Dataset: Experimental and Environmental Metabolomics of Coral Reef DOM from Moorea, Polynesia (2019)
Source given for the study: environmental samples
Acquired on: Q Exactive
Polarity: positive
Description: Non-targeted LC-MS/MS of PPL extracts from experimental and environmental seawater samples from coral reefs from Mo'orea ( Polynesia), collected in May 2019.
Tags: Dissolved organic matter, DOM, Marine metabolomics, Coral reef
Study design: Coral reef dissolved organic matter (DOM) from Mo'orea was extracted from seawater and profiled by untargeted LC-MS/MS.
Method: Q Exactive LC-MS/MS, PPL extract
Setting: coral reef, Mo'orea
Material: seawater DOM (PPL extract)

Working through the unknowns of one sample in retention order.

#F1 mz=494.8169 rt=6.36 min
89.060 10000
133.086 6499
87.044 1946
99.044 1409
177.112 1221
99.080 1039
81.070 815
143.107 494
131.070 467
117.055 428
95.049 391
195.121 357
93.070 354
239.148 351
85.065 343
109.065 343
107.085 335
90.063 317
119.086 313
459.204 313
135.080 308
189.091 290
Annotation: Low-mass fragments fit 133.086 C6H13O3+, 99.080 C6H11O+, 99.044 C5H7O2+, 89.060 C4H9O2+, 87.044 C4H7O2+, 81.070 C6H9+.

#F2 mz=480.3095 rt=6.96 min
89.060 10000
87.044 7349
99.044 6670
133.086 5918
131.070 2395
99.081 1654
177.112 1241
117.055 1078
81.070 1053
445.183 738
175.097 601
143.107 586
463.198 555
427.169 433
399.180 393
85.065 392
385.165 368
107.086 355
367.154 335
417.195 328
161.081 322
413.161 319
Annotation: Low-mass fragments fit 143.107 C8H15O2+, 133.086 C6H13O3+, 131.070 C6H11O3+, 117.055 C5H9O3+, 99.081 C6H11O+, 99.044 C5H7O2+, 89.060 C4H9O2+, 87.044 C4H7O2+, 81.070 C6H9+. Candidate ion formulas, none certain: C23H47NO7P+ (81% of fragment height).

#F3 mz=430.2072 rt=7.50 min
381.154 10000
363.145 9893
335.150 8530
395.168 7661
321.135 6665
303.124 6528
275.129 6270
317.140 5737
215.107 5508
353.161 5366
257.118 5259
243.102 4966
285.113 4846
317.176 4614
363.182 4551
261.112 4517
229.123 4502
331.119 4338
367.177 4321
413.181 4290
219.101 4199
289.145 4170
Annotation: Likely formula C20H28O9 ([M+NH4]+, ion C20H32NO9+).

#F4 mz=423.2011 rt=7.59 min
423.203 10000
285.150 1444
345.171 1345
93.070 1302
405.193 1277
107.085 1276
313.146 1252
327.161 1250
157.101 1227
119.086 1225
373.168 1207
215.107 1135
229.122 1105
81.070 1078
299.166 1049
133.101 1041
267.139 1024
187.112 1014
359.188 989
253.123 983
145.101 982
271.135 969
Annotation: Ion formula probably C22H31O8+. Confidence 0.81.
Fragment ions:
  m/z 423.203 C22H31O8+ precursor
  m/z 229.122 C15H17O2+ loss of C7H14O6
  m/z 215.107 C14H15O2+
  m/z 187.112 C13H15O+
  m/z 157.101 C12H13+
  m/z 145.101 C11H13+
  m/z 133.101 C10H13+
  m/z 119.086 C9H11+
  m/z 107.085 C8H11+
  m/z 93.070 C7H9+
  m/z 81.070 C6H9+

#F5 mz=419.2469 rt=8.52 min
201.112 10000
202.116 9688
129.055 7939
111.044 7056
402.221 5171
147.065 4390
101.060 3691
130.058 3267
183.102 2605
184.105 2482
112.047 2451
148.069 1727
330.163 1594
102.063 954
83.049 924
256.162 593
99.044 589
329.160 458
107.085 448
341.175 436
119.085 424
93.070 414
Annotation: Probably not a sample metabolite as such: magnesium adduct ion, MgC17H37N3O7+. Confidence 0.51.

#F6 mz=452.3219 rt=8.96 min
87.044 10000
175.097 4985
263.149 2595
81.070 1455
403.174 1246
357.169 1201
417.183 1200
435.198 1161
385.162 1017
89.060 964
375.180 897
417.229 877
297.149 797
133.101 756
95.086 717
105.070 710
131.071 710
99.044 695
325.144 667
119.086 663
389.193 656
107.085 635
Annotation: Likely formula C22H42O8 ([M+NH4]+, ion C22H46NO8+). Confidence 0.80.
Fragment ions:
  m/z 263.149 C12H23O6+ loss of C10H23NO2
  m/z 175.097 C8H15O4+
  m/z 133.101 C10H13+
  m/z 131.071 C6H11O3+
  m/z 119.086 C9H11+
  m/z 107.085 C8H11+
  m/z 105.070 C8H9+
  m/z 99.044 C5H7O2+
  m/z 95.086 C7H11+
  m/z 89.060 C4H9O2+
  m/z 87.044 C4H7O2+
  m/z 81.070 C6H9+

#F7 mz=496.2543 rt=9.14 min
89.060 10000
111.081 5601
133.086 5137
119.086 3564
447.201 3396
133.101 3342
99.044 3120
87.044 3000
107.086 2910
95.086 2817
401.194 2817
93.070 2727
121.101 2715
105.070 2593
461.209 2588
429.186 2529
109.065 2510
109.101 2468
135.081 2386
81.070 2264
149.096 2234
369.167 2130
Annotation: Ion formula probably C25H38NO9+. Confidence 0.83.
Fragment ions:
  m/z 447.201 C24H31O8+ loss of CH7NO
  m/z 149.096 C10H13O+
  m/z 135.081 C9H11O+
  m/z 133.101 C10H13+
  m/z 133.086 C6H13O3+
  m/z 121.101 C9H13+
  m/z 119.086 C9H11+
  m/z 111.081 C7H11O+
  m/z 109.101 C8H13+
  m/z 109.065 C7H9O+
  m/z 107.086 C8H11+
  m/z 105.070 C8H9+
  m/z 99.044 C5H7O2+
  m/z 95.086 C7H11+
  m/z 93.070 C7H9+
  m/z 89.060 C4H9O2+
  m/z 87.044 C4H7O2+
  m/z 81.070 C6H9+

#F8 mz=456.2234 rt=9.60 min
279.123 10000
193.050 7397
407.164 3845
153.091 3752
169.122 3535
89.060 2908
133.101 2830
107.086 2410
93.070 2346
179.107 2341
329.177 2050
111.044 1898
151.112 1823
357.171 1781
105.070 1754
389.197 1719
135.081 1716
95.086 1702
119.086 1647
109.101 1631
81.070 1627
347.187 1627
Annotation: Likely formula C22H30O9 ([M+NH4]+, ion C22H34NO9+). A better scan would help confirm this. Confidence 0.87.
Fragment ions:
  m/z 279.123 C15H19O5+ loss of C7H15NO4
  m/z 193.050 C10H9O4+
  m/z 179.107 C11H15O2+
  m/z 169.122 C10H17O2+
  m/z 153.091 C9H13O2+
  m/z 151.112 C10H15O+
  m/z 135.081 C9H11O+
  m/z 133.101 C10H13+
  m/z 119.086 C9H11+
  m/z 111.044 C6H7O2+
  m/z 109.101 C8H13+
  m/z 107.086 C8H11+
  m/z 105.070 C8H9+
  m/z 95.086 C7H11+
  m/z 93.070 C7H9+
  m/z 89.060 C4H9O2+
  m/z 81.070 C6H9+

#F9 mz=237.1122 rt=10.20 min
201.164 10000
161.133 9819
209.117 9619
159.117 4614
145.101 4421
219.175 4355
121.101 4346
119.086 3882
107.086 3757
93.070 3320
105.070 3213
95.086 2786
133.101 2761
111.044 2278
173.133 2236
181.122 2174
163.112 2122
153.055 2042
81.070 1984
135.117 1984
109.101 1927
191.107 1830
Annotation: Ion formula C13H17O4+; adduct and structure open. A better scan would help confirm this. Confidence 0.96.
Fragment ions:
  m/z 209.117 C12H17O3+ loss of CO
  m/z 191.107 C12H15O2+ loss of CH2O2
  m/z 181.122 C11H17O2+ loss of C2O2
  m/z 163.112 C11H15O+ loss of C2H2O3
  m/z 159.117 C12H15+ loss of CH2O4
  m/z 153.055 C8H9O3+ loss of C5H8O
  m/z 145.101 C11H13+ loss of C2H4O4
  m/z 135.117 C10H15+ loss of C3H2O4
  m/z 133.101 C10H13+ loss of C3H4O4
  m/z 121.101 C9H13+ loss of C4H4O4
  m/z 119.086 C9H11+ loss of C4H6O4
  m/z 111.044 C6H7O2+ loss of C7H10O2
  m/z 109.101 C8H13+ loss of C5H4O4
  m/z 107.086 C8H11+ loss of C5H6O4
  m/z 105.070 C8H9+ loss of C5H8O4
  m/z 95.086 C7H11+ loss of C6H6O4
  m/z 93.070 C7H9+ loss of C6H8O4
  m/z 81.070 C6H9+ loss of C7H8O4

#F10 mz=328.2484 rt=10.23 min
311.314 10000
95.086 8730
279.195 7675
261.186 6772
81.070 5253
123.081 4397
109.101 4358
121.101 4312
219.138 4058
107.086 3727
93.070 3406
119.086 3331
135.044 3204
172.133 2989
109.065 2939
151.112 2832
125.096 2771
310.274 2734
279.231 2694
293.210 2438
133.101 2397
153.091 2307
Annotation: Ion formula probably C18H34NO4+. Confidence 0.57.
Fragment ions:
  m/z 293.210 C18H29O3+ loss of H2O + NH3
  m/z 279.195 C17H27O3+ loss of CH7NO
  m/z 261.186 C17H25O2+ loss of CH9NO2
  m/z 172.133 C9H18NO2+ loss of C9H16O2
  m/z 153.091 C9H13O2+ loss of C9H21NO2
  m/z 151.112 C10H15O+ loss of C8H19NO3
  m/z 135.044 C8H7O2+ loss of C10H27NO2
  m/z 133.101 C10H13+ loss of C8H21NO4
  m/z 125.096 C8H13O+
  m/z 123.081 C8H11O+
  m/z 121.101 C9H13+
  m/z 119.086 C9H11+
  m/z 109.101 C8H13+
  m/z 109.065 C7H9O+
  m/z 107.086 C8H11+
  m/z 95.086 C7H11+
  m/z 93.070 C7H9+
  m/z 81.070 C6H9+

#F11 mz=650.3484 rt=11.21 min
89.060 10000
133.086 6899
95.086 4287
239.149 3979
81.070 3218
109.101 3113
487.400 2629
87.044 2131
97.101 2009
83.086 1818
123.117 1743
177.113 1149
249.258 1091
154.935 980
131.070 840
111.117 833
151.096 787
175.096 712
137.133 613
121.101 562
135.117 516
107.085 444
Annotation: Low-mass fragments fit 151.096 C6H15O4+, 137.133 C10H17+, 135.117 C10H15+, 133.086 C6H13O3+, 131.070 C6H11O3+, 123.117 C9H15+, 121.101 C9H13+, 111.117 C8H15+, 109.101 C8H13+, 97.101 C7H13+, 95.086 C7H11+, 89.060 C4H9O2+, 87.044 C4H7O2+, 83.086 C6H11+, 81.070 C6H9+.

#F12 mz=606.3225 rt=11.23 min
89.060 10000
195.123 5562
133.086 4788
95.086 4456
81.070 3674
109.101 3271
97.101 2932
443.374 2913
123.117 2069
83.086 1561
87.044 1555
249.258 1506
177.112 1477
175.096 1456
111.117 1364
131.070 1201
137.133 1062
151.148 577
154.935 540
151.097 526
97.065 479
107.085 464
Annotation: Low-mass fragments fit 151.148 C11H19+, 151.097 C6H15O4+, 137.133 C10H17+, 133.086 C6H13O3+, 131.070 C6H11O3+, 123.117 C9H15+, 111.117 C8H15+, 109.101 C8H13+, 97.101 C7H13+, 95.086 C7H11+, 89.060 C4H9O2+, 87.044 C4H7O2+, 83.086 C6H11+, 81.070 C6H9+.
